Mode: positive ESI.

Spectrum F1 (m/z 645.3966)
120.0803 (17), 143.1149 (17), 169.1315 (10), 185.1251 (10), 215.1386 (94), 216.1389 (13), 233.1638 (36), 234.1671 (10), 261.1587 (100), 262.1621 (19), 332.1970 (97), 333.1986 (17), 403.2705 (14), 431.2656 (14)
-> Fragments with one fitting formula: 120.0803 C8H10N+. Eluted at 4.8 min.

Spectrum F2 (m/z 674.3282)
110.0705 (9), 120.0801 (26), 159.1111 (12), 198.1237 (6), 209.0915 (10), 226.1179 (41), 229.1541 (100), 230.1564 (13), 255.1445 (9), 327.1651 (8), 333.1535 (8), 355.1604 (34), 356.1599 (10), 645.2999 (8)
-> Fragments with one fitting formula: 120.0801 C8H10N+, 110.0705 C5H8N3+. Eluted at 5.0 min.

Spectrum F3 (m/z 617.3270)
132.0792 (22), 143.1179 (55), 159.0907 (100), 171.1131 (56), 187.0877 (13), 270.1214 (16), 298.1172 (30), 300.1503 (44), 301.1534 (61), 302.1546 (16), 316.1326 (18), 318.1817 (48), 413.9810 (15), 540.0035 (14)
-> Ion formula probably C30H45N6O8+. Confidence 0.59. Eluted at 5.1 min.
Peak formulas, by exact mass: m/z 316.1326 C21H18NO2+ | m/z 301.1534 C17H21N2O3+ | m/z 298.1172 C16H16N3O3+ | m/z 171.1131 C8H15N2O2+ | m/z 159.0907 C10H11N2+ | m/z 143.1179 C7H15N2O+

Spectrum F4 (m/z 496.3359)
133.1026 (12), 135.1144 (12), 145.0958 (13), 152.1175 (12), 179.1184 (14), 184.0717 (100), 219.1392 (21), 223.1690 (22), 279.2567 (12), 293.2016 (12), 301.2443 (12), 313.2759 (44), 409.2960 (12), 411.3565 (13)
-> Ion formula probably C24H51NO7P+. A better scan would help confirm this. Eluted at 9.0 min.

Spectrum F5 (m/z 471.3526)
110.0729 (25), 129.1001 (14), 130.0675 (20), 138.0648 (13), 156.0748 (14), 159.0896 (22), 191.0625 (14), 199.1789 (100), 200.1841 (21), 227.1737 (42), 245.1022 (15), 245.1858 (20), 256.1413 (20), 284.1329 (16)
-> Ion formula probably C24H47N4O5+. The call may need more than this one scan. Confidence 0.65. Eluted at 5.0 min.
Peak formulas, by exact mass: m/z 256.1413 C12H20N2O4+• | m/z 245.1858 C12H25N2O3+ | m/z 227.1737 C12H23N2O2+ | m/z 199.1789 C11H23N2O+ | m/z 138.0648 C6H8N3O+

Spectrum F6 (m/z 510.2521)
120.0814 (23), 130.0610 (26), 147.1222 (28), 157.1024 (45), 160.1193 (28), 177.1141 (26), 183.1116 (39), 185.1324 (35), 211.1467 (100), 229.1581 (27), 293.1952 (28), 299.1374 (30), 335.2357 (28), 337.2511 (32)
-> Fragments with one fitting formula: 120.0814 C8H10N+. Eluted at 5.5 min.

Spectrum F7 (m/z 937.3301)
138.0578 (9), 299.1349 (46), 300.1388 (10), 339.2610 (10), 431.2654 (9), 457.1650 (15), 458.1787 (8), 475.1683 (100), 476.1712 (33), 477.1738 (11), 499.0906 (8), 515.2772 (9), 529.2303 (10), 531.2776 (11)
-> Tentatively Bilirubin diglucuronide, C=CC1=C(C)C(=Cc2[nH]c(Cc3[nH]c(C=C4NC(=O)C(C)=C4C=C)c(C)c3CCC(=O)OC3OC(C(=O)O)C(O)C(O)C3O)c(CCC(=O)OC3OC(C(=O)O)C(O)C(O)C3O)c2C)NC1=O or a related isomer (C45H52N4O18, [M+H]+). Likely class: Tetrapyrroles and derivatives. Confidence 0.50. Eluted at 7.0 min.
Structure candidates for C45H52N4O18 [M+H]+, most likely first: Bilirubin diglucuronide, C=CC1=C(C)C(=Cc2[nH]c(Cc3[nH]c(C=C4NC(=O)C(C)=C4C=C)c(C)c3CCC(=O)OC3OC(C(=O)O)C(O)C(O)C3O)c(CCC(=O)OC3OC(C(=O)O)C(O)C(O)C3O)c2C)NC1=O: 0.23 | C=CC1=C(C)C(=CC2=NC(Cc3[nH]c(C=C4NC(=O)C(C)=C4C=C)c(C)c3CCC(=O)OC3OC(C(=O)O)C(O)C(O)C3O)C(CCC(=O)OC3OC(C(=O)O)C(O)C(O)C3O)=C2C)NC1=O: 0.05 | other: 0.72

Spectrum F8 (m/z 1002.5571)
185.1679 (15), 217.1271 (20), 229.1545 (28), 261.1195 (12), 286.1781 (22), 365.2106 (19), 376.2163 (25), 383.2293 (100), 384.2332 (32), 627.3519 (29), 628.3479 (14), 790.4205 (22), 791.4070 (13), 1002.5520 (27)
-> Likely formula C52H75N9O11 ([M+H]+, ion C52H76N9O11+). A better scan would help confirm this. Confidence 0.79. Eluted at 5.5 min.
Peak formulas, by exact mass: m/z 1002.5520 C52H76N9O11+ (precursor) | m/z 365.2106 C24H29O3+ | m/z 229.1545 C11H21N2O3+

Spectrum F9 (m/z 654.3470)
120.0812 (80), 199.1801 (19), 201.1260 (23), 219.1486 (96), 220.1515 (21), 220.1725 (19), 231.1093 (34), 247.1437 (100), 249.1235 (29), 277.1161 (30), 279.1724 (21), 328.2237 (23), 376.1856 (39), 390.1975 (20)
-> Likely formula C34H47N5O8 ([M+H]+, ion C34H48N5O8+). Likely class: Carboxylic acids and derivatives. A better scan would help confirm this. Confidence 0.91. Eluted at 5.2 min.
Structure candidates for C34H47N5O8 [M+H]+, most likely first: CC(C)CC(NC(=O)C(Cc1ccccc1)NC(=O)C(CCC(=O)O)NC(=O)C(NC(=O)C(N)Cc1ccccc1)C(C)C)C(=O)O (in silico): 0.12 | CCC(C)C(NC(=O)C(Cc1ccccc1)NC(=O)C(CCC(=O)O)NC(=O)C(NC(=O)C(N)Cc1ccccc1)C(C)C)C(=O)O (in silico): 0.03 | other: 0.85
Peak formulas, by exact mass: m/z 390.1975 C15H28N5O7+ | m/z 376.1856 C19H26N3O5+ | m/z 249.1235 C13H17N2O3+ | m/z 247.1437 C14H19N2O2+ | m/z 219.1486 C13H19N2O+ | m/z 201.1260 C14H17O+ | m/z 199.1801 C11H23N2O+ | m/z 120.0812 C8H10N+

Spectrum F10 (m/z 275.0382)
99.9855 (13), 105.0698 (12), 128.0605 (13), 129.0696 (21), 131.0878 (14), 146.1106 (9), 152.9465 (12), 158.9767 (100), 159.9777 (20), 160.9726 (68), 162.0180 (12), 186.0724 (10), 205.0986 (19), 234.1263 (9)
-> Ion formula probably C16H13Cl2+. Some main peaks are unassigned, so the spectrum may be mixed. Eluted at 7.3 min.

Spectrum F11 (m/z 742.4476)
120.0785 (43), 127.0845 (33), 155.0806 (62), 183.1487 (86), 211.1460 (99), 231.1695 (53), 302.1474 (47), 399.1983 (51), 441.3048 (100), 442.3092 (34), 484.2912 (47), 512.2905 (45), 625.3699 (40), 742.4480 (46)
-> Tentatively CCC(C)C(NC(=O)C1CCCN1C(=O)C(Cc1ccccc1)NC(=O)C1CCCN1C(=O)CN)C(=O)NC(CC(C)C)C(=O)NC(C(=O)O)C(C)C or a related isomer (C38H59N7O8, [M+H]+). Confidence 0.51. Eluted at 5.5 min.
Structure candidates for C38H59N7O8 [M+H]+, most likely first: CCC(C)C(NC(=O)C(NC(=O)C1CCCN1C(=O)C(Cc1ccccc1)NC(=O)C1CCCN1C(=O)CN)C(C)CC)C(=O)NC(C(=O)O)C(C)C: 0.30 | CCC(C)C(NC(=O)C1CCCN1C(=O)C(Cc1ccccc1)NC(=O)C1CCCN1C(=O)CN)C(=O)NC(CC(C)C)C(=O)NC(C(=O)O)C(C)C: 0.25 | other: 0.45
Peak formulas, by exact mass: m/z 742.4480 C38H60N7O8+ (precursor) | m/z 231.1695 C11H23N2O3+ | m/z 183.1487 C10H19N2O+ | m/z 155.0806 C7H11N2O2+

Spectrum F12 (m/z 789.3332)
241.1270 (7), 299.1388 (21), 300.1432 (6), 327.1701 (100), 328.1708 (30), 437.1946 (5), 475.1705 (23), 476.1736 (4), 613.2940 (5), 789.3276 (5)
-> Ion formula probably C41H49N4O12+. Confidence 0.54. Eluted at 8.0 min.
Structure candidates for C41H48N4O12 [M+H]+, most likely first: C=C1CC2C=Nc3cc(OCCCCCOc4cc5c(cc4C)C(=O)N4CC(=C)CC4C(O)N5C(=O)OCC(=O)CCOCCC(=O)O)c(OC)cc3C(=O)N2C1: 0.08 | C=CCOC(=O)N1c2cc(OCCCCCOc3cc4c(cc3OC)C(=O)N3CC(=C)CC3C(O)N4C(=O)OCC=C)c(OC)cc2C(=O)N2CC(=C)CC2C1O: 0.04 | C=CC1=C(C)C(=Cc2[nH]c(Cc3[nH]c(C=C4NC(=O)C(C)=C4C=C)c(C)c3CCC(=O)OCC)c(CCC(=O)OC3OC(C(=O)O)C(O)C(O)C3O)c2C)NC1=O (in silico): 0.04 | other: 0.84
Peak formulas, by exact mass: m/z 789.3276 C41H49N4O12+ (precursor) | m/z 327.1701 C19H23N2O3+ | m/z 299.1388 C17H19N2O3+ | m/z 241.1270 C9H21O7+

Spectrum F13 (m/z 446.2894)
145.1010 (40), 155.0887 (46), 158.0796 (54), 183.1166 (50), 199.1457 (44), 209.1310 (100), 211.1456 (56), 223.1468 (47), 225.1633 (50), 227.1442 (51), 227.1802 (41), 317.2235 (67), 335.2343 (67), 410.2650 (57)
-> Ion formula probably C26H40NO5+. Eluted at 6.3 min.

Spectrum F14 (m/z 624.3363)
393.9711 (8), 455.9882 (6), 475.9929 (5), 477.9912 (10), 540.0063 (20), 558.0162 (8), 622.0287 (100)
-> Ion formula probably C32H50NO11+. The call may need more than this one scan. Some main peaks are unassigned, so the spectrum may be mixed. Eluted at 7.8 min.

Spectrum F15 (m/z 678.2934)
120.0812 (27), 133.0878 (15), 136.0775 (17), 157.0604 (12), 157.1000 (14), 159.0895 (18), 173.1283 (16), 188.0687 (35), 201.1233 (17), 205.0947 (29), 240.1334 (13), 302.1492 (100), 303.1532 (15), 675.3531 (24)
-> Ion formula probably C38H40N5O7+. Confidence 0.52. Eluted at 4.9 min.
Peak formulas, by exact mass: m/z 302.1492 C16H20N3O3+ | m/z 240.1334 C11H18N3O3+ | m/z 201.1233 C9H17N2O3+ | m/z 173.1283 C8H17N2O2+ | m/z 157.1000 C12H13+ | m/z 157.0604 C6H9N2O3+ | m/z 120.0812 C8H10N+

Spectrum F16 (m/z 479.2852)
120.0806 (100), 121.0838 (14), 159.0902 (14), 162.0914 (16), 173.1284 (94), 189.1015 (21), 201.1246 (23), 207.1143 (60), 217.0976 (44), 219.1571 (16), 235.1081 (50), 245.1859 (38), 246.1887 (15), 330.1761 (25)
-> Fragments with one fitting formula: 120.0806 C8H10N+. Eluted at 4.8 min.

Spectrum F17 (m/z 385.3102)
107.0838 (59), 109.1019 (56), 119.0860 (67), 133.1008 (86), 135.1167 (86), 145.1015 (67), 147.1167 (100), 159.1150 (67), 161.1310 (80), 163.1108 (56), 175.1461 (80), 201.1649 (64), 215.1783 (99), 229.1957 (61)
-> Candidate ion formulas, none certain: C26H41O2+ 0.70. If C26H41O2+: fragment formulas: 229.1957 C17H25+, 215.1783 C16H23+, 163.1108 C11H15O+, 161.1310 C12H17+, 147.1167 C11H15+, 145.1015 C11H13+, 135.1167 C10H15+, 133.1008 C10H13+, 119.0860 C9H11+, 109.1019 C8H13+. Eluted at 10.3 min.

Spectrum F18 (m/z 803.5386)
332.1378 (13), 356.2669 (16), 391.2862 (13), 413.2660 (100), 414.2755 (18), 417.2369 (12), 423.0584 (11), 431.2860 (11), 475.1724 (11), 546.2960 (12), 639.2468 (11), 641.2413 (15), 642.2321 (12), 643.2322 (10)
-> Ion formula C48H76NaO8+; adduct and structure open. A better scan would help confirm this. Confidence 0.96. Eluted at 7.8 min.
Peak formulas, by exact mass: m/z 546.2960 C32H43NaO6+• | m/z 417.2369 C26H34NaO3+ | m/z 391.2862 C24H39O4+ | m/z 356.2669 C22H37NaO2+•

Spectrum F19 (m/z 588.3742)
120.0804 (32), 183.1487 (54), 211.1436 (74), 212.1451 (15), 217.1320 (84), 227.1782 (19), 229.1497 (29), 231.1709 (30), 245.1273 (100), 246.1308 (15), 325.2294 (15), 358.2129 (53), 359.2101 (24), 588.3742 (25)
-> Tentatively CCC(C)C(NC(=O)C1CCCN1C(=O)C(N)Cc1ccccc1)C(=O)NC(CC(C)C)C(=O)NC(C(=O)O)C(C)C or a related isomer (C31H49N5O6, [M+H]+). Likely class: Polypeptides. Confidence 0.52. Eluted at 5.2 min.
Structure candidates for C31H49N5O6 [M+H]+, most likely first: CCC(C)C(NC(=O)C(NC(=O)C1CCCN1C(=O)C(N)Cc1ccccc1)C(C)CC)C(=O)NC(C(=O)O)C(C)C: 0.15 | CCC(C)C(NC(=O)C1CCCN1C(=O)C(N)Cc1ccccc1)C(=O)NC(CC(C)C)C(=O)NC(C(=O)O)C(C)C: 0.04 | other: 0.81
Peak formulas, by exact mass: m/z 588.3742 C31H50N5O6+ (precursor) | m/z 359.2101 C21H29NO4+• | m/z 358.2129 C20H28N3O3+ | m/z 245.1273 C14H17N2O2+ | m/z 231.1709 C11H23N2O3+ | m/z 227.1782 C17H23+ | m/z 217.1320 C13H17N2O+ | m/z 211.1436 C11H19N2O2+ | m/z 183.1487 C10H19N2O+ | m/z 120.0804 C8H10N+

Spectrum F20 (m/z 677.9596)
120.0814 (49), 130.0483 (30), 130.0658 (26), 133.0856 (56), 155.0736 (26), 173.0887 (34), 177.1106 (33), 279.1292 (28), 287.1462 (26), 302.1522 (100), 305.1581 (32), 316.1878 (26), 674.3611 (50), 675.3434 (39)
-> Fragments with one fitting formula: 130.0658 C9H8N+, 120.0814 C8H10N+. Eluted at 5.0 min.

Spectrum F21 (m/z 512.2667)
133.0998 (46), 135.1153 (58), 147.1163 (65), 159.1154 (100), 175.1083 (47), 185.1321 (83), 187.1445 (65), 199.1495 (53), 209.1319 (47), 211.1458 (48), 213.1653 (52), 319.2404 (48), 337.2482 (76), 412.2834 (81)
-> Ion formula probably C26H42NO7S+. Confidence 0.57. Eluted at 5.6 min.
Peak formulas, by exact mass: m/z 412.2834 C26H38NO3+ loss of H4O4S | m/z 319.2404 C24H31+ | m/z 213.1653 C13H25S+ | m/z 209.1319 C16H17+ | m/z 185.1321 C14H17+ | m/z 159.1154 C12H15+ | m/z 147.1163 C11H15+ | m/z 135.1153 C10H15+ | m/z 133.0998 C10H13+

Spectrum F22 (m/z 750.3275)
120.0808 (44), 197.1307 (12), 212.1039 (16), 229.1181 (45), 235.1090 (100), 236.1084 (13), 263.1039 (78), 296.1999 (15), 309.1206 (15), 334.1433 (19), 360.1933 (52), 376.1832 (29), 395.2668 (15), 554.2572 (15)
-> Fragments with one fitting formula: 120.0808 C8H10N+. Eluted at 5.0 min.

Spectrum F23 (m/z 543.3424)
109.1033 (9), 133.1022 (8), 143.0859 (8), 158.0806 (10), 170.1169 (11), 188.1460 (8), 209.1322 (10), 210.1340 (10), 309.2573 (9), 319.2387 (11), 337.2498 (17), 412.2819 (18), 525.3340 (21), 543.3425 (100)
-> Ion formula probably C31H47N2O6+. Confidence 0.54. Eluted at 5.4 min.
Peak formulas, by exact mass: m/z 543.3425 C31H47N2O6+ (precursor) | m/z 525.3340 C31H45N2O5+ loss of H2O | m/z 412.2819 C26H38NO3+ | m/z 319.2387 C19H31N2O2+ | m/z 309.2573 C23H33+ | m/z 210.1340 C8H20NO5+ | m/z 209.1322 C16H17+ | m/z 170.1169 C9H16NO2+ | m/z 158.0806 C7H12NO3+ | m/z 143.0859 C11H11+

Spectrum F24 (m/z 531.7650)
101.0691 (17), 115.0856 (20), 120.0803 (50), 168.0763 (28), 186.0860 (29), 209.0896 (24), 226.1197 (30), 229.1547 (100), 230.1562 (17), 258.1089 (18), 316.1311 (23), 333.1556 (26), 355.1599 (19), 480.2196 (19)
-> Fragments with one fitting formula: 120.0803 C8H10N+, 115.0856 C5H11N2O+. Eluted at 5.1 min.

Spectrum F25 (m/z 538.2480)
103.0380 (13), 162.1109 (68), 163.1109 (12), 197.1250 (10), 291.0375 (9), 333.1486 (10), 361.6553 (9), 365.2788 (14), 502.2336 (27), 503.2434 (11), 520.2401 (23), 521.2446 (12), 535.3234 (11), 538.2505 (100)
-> Fragments with one fitting formula: 103.0380 C4H7O3+. Eluted at 6.6 min.

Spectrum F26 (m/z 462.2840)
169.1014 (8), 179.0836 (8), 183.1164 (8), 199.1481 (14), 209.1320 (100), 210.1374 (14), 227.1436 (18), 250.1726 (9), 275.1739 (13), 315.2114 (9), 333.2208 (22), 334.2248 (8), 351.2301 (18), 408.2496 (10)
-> Likely formula C26H39NO6 ([M+H]+, ion C26H40NO6+). Confidence 0.82. Eluted at 5.7 min.
Peak formulas, by exact mass: m/z 351.2301 C24H31O2+ | m/z 333.2208 C24H29O+ | m/z 315.2114 C24H27+ | m/z 227.1436 C16H19O+ | m/z 209.1320 C16H17+ | m/z 199.1481 C15H19+ | m/z 183.1164 C14H15+ | m/z 169.1014 C13H13+

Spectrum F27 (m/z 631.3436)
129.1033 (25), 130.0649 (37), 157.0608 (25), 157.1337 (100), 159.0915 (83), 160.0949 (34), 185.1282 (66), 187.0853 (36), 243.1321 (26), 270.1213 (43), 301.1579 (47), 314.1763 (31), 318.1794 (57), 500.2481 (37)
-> Fragments with one fitting formula: 157.1337 C8H17N2O+, 130.0649 C9H8N+. Eluted at 5.1 min.

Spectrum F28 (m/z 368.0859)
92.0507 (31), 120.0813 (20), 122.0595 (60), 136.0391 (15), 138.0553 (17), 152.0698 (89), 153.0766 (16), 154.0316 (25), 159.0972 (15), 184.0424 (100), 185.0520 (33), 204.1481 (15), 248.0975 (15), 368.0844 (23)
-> [M+H]+ of C16H15F2N3O3S, probably Pantoprazole sulfide, COc1ccnc(CSc2nc3ccc(OC(F)F)cc3[nH]2)c1OC. Likely class: Benzimidazoles. Confidence 0.82. Eluted at 5.0 min.
Structure candidates for C16H15F2N3O3S [M+H]+, most likely first: Pantoprazole sulfide, COc1ccnc(CSc2nc3ccc(OC(F)F)cc3[nH]2)c1OC: 0.82 | other: 0.18
Peak formulas, by exact mass: m/z 368.0844 C16H16F2N3O3S+ (precursor) | m/z 185.0520 C8H7F2N2O+ from *c1nc2ccc(OC(F)F)cc2[nH]1 | m/z 152.0698 C8H10NO2+ from *Cc1nccc(OC)c1OC | m/z 122.0595 C7H8NO+ | m/z 92.0507 C3H7FNO+

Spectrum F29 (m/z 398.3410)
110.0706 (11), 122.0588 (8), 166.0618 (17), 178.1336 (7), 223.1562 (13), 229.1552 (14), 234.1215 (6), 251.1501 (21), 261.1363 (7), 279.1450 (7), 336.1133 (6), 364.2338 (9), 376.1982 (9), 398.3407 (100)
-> No confident match or formula. Eluted at 5.3 min.

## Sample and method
The study covers: Homo sapiens, Rattus norvegicus
Acquired on: maXis
Preparation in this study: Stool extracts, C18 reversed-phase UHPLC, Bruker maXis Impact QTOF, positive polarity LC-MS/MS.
Sample: method: C18 RP-UHPLC, positive mode, Bruker maXis Impact; material: stool
Data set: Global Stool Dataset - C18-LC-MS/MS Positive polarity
Keywords: Stool
